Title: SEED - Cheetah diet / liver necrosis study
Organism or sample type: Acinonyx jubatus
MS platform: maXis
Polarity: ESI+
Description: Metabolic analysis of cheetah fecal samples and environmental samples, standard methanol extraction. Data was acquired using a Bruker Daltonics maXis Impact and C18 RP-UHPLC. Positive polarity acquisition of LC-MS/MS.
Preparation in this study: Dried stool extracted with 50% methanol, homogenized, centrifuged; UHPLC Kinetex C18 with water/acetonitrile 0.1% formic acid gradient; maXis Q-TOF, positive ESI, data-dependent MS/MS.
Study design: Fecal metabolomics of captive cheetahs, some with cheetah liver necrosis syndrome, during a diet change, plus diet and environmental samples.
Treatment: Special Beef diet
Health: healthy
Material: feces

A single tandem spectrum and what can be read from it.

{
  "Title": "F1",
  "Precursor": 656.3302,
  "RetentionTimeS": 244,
  "peaks": [[89.061, 2], [120.080, 4], [133.086, 2], [136.076, 2], [188.071, 2], [205.096, 2], [207.111, 2], [217.141, 2], [240.136, 3], [255.065, 18, "C15H11O4+"], [256.071, 8], [274.040, 100], [274.224, 2], [275.044, 28], [276.054, 2], [277.047, 4], [283.044, 78, "C12H11O8+"], [284.048, 12], [285.056, 3], [292.047, 3], [292.131, 2], [299.028, 2], [311.019, 3], [329.032, 2], [330.039, 2], [331.030, 2], [360.164, 2], [401.067, 15], [402.076, 6], [403.081, 2], [622.033, 3]]
}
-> Tentative composition C33H46N5O9+. A better scan would help confirm this.
Structure candidates for C33H45N5O9 [M+H]+, most likely first: CCC(C)C(NC(=O)C(CCO)NC(=O)C(Cc1ccccc1)NC(=O)CCC(N)C(=O)O)C(=O)NC(Cc1ccccc1)C(=O)O (in silico) (8%); CCC(C)C(NC(=O)C(CCC(=O)O)NC(=O)C(Cc1ccccc1)NC(=O)C(Cc1ccccc1)NC(=O)C(N)C(C)O)C(=O)O (3%); something else (89%)
